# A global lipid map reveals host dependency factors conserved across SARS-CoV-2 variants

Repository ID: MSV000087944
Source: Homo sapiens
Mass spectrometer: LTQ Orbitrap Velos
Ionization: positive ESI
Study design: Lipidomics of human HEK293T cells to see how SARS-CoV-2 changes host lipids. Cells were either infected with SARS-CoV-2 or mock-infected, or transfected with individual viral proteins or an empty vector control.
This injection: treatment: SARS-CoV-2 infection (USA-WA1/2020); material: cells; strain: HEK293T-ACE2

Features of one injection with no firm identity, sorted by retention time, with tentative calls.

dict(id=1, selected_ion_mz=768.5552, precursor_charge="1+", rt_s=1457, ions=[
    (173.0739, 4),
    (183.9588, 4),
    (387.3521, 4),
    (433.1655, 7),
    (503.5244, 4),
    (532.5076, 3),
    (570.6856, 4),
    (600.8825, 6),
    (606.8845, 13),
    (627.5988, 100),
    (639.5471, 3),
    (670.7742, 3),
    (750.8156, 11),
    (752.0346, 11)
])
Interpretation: Ion formula probably C43H79NO8P+.

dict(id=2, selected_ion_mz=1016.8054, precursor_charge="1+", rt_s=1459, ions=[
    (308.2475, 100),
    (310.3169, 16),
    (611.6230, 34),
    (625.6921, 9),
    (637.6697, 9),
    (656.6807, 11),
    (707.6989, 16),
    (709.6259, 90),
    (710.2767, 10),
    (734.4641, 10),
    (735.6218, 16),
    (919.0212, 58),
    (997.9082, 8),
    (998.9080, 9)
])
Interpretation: Ion formula probably C61H111NO8P+. (p = 0.53).
Annotated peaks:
- 709.6259: C44H86O4P+

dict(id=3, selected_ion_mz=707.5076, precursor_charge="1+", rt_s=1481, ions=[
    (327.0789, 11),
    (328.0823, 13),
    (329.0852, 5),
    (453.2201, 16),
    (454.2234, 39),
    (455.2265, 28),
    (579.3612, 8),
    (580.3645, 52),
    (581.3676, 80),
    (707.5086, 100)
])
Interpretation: Ion formula probably C45H70O4P+. What was isolated is the M+2 isotope of that ion.

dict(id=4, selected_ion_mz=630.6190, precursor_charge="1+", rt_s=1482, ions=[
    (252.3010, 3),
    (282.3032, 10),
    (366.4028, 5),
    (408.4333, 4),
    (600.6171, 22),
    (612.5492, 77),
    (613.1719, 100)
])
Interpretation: Ion formula C42H80NO2+; adduct and structure open. A better scan would help confirm this. Much of the strong signal is not assigned to this ion.

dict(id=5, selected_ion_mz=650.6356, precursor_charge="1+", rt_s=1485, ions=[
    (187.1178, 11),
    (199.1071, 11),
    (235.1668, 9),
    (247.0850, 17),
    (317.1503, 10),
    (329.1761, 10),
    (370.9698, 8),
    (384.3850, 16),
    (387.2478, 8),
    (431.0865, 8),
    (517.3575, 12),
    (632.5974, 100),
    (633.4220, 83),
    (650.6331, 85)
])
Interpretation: Ion formula probably C42H82NO3+. What was isolated is the M+2 isotope of that ion.

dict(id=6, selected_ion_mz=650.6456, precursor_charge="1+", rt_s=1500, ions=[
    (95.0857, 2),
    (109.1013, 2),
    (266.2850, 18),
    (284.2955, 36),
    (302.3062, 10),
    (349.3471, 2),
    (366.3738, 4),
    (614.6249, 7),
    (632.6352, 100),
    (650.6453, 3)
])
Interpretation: A weak lead: Cer 42:1;O2, C42H83NO3, [M+H]+. (p = 0.67).
Annotated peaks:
- 266.2850: C18H36N+
- 284.2955: C18H38NO+
- 302.3062: C18H40NO2+
- 614.6249: C42H80NO+ (2 H2O lost)
- 632.6352: C42H82NO2+ (H2O lost)
- 650.6453: C42H84NO3+ precursor

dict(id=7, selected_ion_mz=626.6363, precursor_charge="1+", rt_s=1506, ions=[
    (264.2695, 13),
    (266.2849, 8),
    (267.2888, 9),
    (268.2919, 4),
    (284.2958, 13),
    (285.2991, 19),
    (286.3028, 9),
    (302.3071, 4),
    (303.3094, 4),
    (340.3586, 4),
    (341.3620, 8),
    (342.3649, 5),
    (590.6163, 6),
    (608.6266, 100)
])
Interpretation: Ion formula probably C40H82NO3+. What was isolated is the M+2 isotope of that ion.

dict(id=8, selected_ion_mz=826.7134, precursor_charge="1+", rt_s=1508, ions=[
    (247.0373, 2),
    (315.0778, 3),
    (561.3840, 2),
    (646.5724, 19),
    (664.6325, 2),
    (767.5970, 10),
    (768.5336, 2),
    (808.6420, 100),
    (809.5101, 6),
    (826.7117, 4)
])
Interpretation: Ion formula probably C49H96NO8+. A better scan would help confirm this. Much of the strong signal is not assigned to this ion.

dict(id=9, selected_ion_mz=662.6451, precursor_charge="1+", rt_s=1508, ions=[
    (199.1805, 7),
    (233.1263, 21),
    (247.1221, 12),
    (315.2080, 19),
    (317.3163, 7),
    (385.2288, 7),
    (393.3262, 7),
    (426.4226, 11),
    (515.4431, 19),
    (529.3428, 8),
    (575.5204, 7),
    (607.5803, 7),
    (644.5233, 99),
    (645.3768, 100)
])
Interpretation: Ion formula probably C43H84NO3+. A better scan would help confirm this. Much of the strong signal is not assigned to this ion.

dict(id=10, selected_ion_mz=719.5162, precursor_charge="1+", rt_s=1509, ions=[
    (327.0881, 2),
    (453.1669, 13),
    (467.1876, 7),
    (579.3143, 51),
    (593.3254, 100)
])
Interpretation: Ion formula probably C46H72O4P+. A better scan would help confirm this. Much of the strong signal is not assigned to this ion.

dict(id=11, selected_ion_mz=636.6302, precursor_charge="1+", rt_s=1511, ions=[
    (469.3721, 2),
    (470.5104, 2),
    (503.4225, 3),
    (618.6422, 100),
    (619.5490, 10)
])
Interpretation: Ion formula probably C41H82NO3+. A better scan would help confirm this. Much of the strong signal is not assigned to this ion.

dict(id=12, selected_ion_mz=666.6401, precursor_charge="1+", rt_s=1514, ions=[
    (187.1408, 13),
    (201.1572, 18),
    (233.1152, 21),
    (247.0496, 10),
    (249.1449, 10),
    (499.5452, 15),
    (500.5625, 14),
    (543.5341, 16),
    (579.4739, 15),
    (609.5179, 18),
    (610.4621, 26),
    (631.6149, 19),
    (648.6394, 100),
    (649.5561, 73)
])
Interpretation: Ion formula probably C42H84NO4+.

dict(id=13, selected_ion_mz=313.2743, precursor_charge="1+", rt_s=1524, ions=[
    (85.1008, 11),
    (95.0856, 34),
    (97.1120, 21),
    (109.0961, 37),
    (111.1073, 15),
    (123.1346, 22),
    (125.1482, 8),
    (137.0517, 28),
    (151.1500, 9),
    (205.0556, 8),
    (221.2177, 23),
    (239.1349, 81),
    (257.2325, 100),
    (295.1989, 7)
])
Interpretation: Ion formula probably C19H37O3+. Much of the strong signal is not assigned to this ion.

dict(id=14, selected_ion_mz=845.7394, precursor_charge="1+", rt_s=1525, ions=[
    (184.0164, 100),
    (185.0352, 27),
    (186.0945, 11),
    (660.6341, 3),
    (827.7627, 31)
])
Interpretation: Ion formula probably C49H100N2O6P+. What was isolated is the M+2 isotope of that ion. (p = 0.66)

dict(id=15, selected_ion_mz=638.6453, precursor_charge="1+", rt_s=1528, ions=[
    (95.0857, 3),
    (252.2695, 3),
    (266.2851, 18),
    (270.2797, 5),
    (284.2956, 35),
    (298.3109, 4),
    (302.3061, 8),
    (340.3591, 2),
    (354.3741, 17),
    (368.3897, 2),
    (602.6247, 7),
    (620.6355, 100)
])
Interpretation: Probably Cer 41:0;O2, C41H83NO3, as [M+H]+. (p = 0.82).
Annotated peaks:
- 266.2851: C18H36N+
- 270.2797: C17H36NO+
- 284.2956: C18H38NO+
- 298.3109: C19H40NO+
- 302.3061: C18H40NO2+
- 354.3741: C23H48NO+
- 602.6247: C41H80NO+ (2 H2O lost)
- 620.6355: C41H82NO2+ (H2O lost)

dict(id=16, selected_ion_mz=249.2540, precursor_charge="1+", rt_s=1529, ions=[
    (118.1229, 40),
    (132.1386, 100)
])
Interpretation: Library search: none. No confident formula. Small ions: 132.1386 C7H18NO+, 118.1229 C6H16NO+.

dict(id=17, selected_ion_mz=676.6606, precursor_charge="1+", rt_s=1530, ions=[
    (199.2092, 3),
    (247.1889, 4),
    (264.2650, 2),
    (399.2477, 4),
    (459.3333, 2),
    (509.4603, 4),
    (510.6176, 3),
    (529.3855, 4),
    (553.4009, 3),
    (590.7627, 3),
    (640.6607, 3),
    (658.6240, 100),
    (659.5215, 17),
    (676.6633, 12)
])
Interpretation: Ion formula probably C44H86NO3+. A better scan would help confirm this.

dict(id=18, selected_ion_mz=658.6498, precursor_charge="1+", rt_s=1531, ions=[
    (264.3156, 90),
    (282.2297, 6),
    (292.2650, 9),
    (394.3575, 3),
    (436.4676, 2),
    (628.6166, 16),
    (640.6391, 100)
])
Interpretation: Ion formula probably C44H84NO2+. (p = 0.65).
Annotated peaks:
- 292.2650: C19H34NO+
- 628.6166: C43H80O2+•
- 640.6391: C44H82NO+ (H2O lost)

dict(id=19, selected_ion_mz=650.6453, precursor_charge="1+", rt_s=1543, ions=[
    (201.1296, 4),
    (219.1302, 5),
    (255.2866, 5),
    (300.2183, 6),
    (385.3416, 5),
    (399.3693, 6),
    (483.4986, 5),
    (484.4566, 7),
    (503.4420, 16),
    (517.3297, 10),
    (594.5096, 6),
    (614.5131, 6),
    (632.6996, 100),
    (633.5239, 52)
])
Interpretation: Ion formula probably C42H84NO3+. A better scan would help confirm this. Much of the strong signal is not assigned to this ion.

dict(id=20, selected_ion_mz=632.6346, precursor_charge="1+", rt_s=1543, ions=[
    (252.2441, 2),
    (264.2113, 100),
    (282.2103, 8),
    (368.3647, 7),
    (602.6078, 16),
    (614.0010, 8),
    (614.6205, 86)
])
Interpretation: Ion formula C42H82NO2+; adduct and structure open. A better scan would help confirm this. Much of the strong signal is not assigned to this ion.

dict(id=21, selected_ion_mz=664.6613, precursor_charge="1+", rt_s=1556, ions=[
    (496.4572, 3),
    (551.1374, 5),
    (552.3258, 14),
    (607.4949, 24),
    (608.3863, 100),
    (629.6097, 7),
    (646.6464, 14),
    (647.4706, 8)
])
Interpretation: Ion formula probably C43H86NO3+. Much of the strong signal is not assigned to this ion.

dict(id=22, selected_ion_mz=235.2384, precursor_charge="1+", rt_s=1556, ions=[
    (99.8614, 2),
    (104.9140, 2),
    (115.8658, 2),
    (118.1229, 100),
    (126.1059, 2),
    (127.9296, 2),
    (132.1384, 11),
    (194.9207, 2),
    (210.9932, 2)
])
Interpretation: Ion formula C12H31N2O2+; adduct and structure open. A better scan would help confirm this. (p = 0.95).
Annotated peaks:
- 118.1229: C6H16NO+
- 132.1384: C7H18NO+

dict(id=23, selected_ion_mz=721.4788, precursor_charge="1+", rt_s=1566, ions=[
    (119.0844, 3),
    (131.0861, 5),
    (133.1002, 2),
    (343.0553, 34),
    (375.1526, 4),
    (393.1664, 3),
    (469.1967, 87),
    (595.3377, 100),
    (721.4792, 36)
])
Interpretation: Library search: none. Candidate ion formulas, none certain: C39H71NaO8P+ (67% of fragment height). Small ions: 131.0861 C10H11+.

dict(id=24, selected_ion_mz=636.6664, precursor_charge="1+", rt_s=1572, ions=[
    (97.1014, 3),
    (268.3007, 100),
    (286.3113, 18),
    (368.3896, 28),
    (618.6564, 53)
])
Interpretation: [M+H]+ of C42H85NO2; a weak lead is N-[(2S,3R)-3-hydroxyoctadecan-2-yl]tetracosanamide, CCCCCCCCCCCCCCCCCCCCCCCC(=O)NC(C)C(O)CCCCCCCCCCCCCCC or something close to it. (p = 0.53).
Possible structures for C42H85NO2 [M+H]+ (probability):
- N-[(2S,3R)-3-hydroxyoctadecan-2-yl]tetracosanamide, CCCCCCCCCCCCCCCCCCCCCCCC(=O)NC(C)C(O)CCCCCCCCCCCCCCC 0.53
- N-(1-hydroxyoctadecan-2-yl)tetracosanamide, CCCCCCCCCCCCCCCCCCCCCCCC(=O)NC(CO)CCCCCCCCCCCCCCCC 0.05
- other 0.42
Annotated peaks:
- 268.3007: C18H38N+
- 286.3113: C18H40NO+
- 368.3896: C24H50NO+
- 618.6564: C42H84NO+ (H2O lost)

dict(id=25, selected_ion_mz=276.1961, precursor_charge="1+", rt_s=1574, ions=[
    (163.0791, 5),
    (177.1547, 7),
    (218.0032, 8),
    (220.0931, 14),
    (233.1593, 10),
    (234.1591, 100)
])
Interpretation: Ion formula C17H26NO2+; adduct and structure open. A better scan would help confirm this.

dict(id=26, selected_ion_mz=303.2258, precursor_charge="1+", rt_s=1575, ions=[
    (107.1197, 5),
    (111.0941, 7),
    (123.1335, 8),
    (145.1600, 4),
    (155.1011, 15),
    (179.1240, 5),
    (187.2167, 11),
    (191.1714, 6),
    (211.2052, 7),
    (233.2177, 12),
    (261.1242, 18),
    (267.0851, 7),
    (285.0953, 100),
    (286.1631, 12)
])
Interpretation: Ion formula probably C13H32N2NaO4+. Another ion of the same compound would help confirm this. Much of the strong signal is not assigned to this ion.

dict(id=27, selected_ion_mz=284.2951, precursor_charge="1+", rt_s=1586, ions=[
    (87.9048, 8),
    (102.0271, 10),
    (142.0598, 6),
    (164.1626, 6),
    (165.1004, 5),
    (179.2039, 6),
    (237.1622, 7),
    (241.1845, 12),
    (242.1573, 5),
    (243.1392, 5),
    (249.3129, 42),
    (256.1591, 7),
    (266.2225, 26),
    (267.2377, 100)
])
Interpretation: Ion formula probably C18H38NO+. Much of the strong signal is not assigned to this ion.

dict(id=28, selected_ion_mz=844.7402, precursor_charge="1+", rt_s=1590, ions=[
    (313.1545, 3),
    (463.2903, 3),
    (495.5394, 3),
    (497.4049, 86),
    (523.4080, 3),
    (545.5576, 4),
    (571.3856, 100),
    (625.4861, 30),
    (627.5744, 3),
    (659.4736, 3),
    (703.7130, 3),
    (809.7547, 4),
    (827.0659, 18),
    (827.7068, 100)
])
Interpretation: Ion formula probably C53H98NO6+.

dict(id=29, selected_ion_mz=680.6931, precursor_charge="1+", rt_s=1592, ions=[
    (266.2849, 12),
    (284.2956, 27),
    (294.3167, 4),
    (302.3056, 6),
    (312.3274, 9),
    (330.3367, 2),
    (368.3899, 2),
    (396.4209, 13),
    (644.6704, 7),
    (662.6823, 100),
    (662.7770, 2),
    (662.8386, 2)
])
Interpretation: Probably Cer 44:0;O2, C44H89NO3, as [M+H]+. (p = 0.73).
Annotated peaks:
- 266.2849: C18H36N+
- 284.2956: C18H38NO+
- 294.3167: C20H40N+
- 302.3056: C18H40NO2+
- 312.3274: C20H42NO+
- 396.4209: C26H54NO+
- 644.6704: C44H86NO+ (2 H2O lost)
- 662.6823: C44H88NO2+ (H2O lost)
